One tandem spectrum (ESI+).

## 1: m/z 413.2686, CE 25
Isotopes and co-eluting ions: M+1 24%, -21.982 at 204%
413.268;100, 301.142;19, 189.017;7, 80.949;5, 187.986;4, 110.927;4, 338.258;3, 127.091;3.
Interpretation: Ion formula probably C24H38NaO4+. A better scan would help confirm this. Retention time: 843 s.

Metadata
Species: Mus musculus
MS platform: Thermo Q Exactive Plus Orbitrap
Method: positive mode, reversed phase C18
Genotype: wild type
Treatment: high-fat diet
Material: liver
Time: 16 weeks
Run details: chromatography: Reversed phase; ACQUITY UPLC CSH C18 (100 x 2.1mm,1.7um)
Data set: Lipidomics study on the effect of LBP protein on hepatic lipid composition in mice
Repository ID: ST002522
